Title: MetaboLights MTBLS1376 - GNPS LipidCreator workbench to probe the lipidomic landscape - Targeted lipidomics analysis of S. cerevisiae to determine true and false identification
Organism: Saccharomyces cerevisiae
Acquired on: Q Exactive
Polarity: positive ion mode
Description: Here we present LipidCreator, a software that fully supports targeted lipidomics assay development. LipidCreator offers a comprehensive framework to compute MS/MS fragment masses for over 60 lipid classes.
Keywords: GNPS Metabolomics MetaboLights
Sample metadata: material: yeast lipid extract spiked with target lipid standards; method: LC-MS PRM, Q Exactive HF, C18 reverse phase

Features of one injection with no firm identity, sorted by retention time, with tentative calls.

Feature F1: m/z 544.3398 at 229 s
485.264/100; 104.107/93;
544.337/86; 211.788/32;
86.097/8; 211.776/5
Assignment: Tentative composition C28H51NO7P+.

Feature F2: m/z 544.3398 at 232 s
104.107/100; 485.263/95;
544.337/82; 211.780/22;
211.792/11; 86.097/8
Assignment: By mass alone: 104.107 C5H14NO+, 86.097 C5H12N+. Possible markers: 104.107 (choline). No formula scored well. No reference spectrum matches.

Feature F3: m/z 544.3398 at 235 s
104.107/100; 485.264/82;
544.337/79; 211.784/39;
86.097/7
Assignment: Likely the lipid LPC 20:4 (C28H50NO7P, [M+H]+).

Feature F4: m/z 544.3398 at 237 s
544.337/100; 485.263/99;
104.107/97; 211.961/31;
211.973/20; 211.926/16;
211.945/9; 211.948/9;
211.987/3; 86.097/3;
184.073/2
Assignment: Likely formula C26H52NO7P ([M+Na]+, ion C26H52NNaO7P+). Likely class: Glycerophospholipids.
Fragment ions: m/z 544.337 C26H52NNaO7P+ precursor | m/z 485.263 C23H43NaO7P+ (C3H9N lost) | m/z 104.107 C5H14NO+

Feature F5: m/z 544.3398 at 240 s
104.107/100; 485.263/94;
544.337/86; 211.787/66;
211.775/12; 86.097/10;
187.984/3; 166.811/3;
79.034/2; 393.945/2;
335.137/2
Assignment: By mass alone: 104.107 C5H14NO+, 86.097 C5H12N+. Possible markers: 104.107 (choline). No formula scored well. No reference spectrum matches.

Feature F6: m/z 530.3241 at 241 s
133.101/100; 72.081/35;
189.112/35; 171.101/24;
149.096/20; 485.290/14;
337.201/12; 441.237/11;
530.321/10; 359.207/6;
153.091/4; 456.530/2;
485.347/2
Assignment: By mass alone: 171.101 C9H15O3+, 149.096 C10H13O+, 133.101 C10H13+. No formula scored well. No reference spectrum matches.

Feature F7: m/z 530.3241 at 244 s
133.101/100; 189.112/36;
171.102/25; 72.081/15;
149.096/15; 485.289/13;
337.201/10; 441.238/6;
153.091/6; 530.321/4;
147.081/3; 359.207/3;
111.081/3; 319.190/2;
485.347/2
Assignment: Candidate ion formulas, none certain: C27H49NO7P+ (score 0.80, explains 80%). The first would be C27H48NO7P as [M+H]+. Under C27H49NO7P+: fragment formulas: 189.112 C9H17O4+, 171.102 C9H15O3+, 153.091 C9H13O2+, 149.096 C10H13O+, 133.101 C10H13+, 72.081 C4H10N+. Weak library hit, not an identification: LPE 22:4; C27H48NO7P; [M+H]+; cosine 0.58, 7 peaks.

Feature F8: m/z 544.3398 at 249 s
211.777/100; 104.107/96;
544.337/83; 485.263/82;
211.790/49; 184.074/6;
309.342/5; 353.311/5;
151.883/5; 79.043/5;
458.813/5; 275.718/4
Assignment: Tentative composition C28H51NO7P+.

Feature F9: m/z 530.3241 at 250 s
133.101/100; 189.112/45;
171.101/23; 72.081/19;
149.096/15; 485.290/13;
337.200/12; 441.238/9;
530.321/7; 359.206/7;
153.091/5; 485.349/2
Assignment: Candidate ion formulas, none certain: C27H49NO7P+ (score 0.69, explains 66%). The first would be C27H48NO7P as [M+H]+. Under C27H49NO7P+: assigned ions: 189.112 C9H17O4+, 171.101 C9H15O3+, 153.091 C9H13O2+, 149.096 C10H13O+, 133.101 C10H13+, 72.081 C4H10N+. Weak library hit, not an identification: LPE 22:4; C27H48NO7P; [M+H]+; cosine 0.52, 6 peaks.

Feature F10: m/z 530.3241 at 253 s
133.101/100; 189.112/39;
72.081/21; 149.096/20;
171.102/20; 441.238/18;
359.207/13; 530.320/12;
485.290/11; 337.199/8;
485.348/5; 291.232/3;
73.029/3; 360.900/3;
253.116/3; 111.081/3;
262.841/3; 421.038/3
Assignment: Candidate ion formulas, none certain: C27H49NO7P+ (score 0.59, explains 63%). The first would be C27H48NO7P as [M+H]+. Under C27H49NO7P+: peaks explained: 189.112 C9H17O4+, 171.102 C9H15O3+, 149.096 C10H13O+, 133.101 C10H13+, 72.081 C4H10N+. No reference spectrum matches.

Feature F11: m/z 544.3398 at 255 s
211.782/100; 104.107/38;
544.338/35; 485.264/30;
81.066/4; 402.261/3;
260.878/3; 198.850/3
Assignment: Tentative composition C28H51NO7P+. A better scan would help confirm this.

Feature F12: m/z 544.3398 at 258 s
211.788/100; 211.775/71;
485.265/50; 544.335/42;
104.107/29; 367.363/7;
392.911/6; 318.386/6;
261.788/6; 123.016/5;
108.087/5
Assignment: Tentative composition C28H51NO7P+. Some main peaks are unassigned, so the spectrum may be mixed.

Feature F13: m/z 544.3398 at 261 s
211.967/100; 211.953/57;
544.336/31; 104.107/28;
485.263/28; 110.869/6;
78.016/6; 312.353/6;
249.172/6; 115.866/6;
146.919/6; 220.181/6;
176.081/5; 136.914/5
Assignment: Tentative composition C28H51NO7P+. A better scan would help confirm this. Some main peaks are unassigned, so the spectrum may be mixed.

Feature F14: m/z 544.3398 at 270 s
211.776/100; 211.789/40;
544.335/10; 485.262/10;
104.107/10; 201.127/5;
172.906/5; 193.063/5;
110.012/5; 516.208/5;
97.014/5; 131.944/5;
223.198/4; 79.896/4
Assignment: Tentative composition C28H51NO7P+. A better scan would help confirm this. Some main peaks are unassigned, so the spectrum may be mixed.

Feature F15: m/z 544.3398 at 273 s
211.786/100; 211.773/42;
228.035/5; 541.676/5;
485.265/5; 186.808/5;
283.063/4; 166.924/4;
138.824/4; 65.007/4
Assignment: Tentative composition C28H51NO7P+. A better scan would help confirm this. Some main peaks are unassigned, so the spectrum may be mixed.

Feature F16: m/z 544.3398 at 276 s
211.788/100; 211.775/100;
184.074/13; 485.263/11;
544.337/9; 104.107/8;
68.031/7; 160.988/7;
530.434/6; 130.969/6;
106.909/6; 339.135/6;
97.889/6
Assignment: Tentative composition C28H51NO7P+. A better scan would help confirm this. Some main peaks are unassigned, so the spectrum may be mixed.

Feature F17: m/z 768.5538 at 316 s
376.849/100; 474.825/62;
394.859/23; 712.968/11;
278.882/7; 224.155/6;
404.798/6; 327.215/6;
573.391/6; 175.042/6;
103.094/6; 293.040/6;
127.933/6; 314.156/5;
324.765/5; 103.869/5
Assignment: Tentative composition C43H79NO8P+. A better scan would help confirm this. Some main peaks are unassigned, so the spectrum may be mixed.

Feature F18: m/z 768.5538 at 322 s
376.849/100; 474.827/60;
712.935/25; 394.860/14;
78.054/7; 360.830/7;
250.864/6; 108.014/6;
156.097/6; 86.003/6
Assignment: Tentative composition C43H79NO8P+. A better scan would help confirm this. Some main peaks are unassigned, so the spectrum may be mixed.

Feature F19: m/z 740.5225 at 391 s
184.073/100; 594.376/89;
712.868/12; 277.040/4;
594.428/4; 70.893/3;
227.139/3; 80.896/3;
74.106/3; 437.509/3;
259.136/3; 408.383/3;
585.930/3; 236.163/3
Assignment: Tentative composition C41H75NO8P+. Some main peaks are unassigned, so the spectrum may be mixed.

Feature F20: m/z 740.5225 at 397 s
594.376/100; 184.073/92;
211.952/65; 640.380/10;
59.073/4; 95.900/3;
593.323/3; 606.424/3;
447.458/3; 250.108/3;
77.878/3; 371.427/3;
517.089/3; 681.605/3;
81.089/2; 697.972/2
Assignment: The ion is C41H75NO8P+. Some main peaks are unassigned, so the spectrum may be mixed.

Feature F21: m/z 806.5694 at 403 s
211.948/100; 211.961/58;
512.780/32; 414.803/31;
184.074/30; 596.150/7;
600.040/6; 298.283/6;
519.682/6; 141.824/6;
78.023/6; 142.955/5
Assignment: Tentative composition C46H81NO8P+. A better scan would help confirm this. Some main peaks are unassigned, so the spectrum may be mixed.

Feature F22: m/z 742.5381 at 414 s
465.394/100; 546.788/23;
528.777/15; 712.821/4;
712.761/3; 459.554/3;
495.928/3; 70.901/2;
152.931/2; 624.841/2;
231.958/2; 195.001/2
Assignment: Tentative composition C41H77NO8P+. A better scan would help confirm this.
Fragment ions: m/z 465.394 C29H53O4+

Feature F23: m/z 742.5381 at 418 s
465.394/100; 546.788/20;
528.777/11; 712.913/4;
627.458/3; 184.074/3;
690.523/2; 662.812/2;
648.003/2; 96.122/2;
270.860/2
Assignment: Tentative composition C41H77NO8P+. A better scan would help confirm this.
Fragment ions: m/z 465.394 C29H53O4+

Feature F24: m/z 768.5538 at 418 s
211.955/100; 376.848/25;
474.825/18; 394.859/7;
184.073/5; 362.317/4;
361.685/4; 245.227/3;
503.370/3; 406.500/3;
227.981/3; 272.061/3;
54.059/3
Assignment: Tentative composition C43H79NO8P+. Some main peaks are unassigned, so the spectrum may be mixed.

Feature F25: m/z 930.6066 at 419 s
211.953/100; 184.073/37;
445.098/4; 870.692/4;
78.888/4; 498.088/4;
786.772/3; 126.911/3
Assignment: Tentative composition C49H89NO13P+. Some main peaks are unassigned, so the spectrum may be mixed.
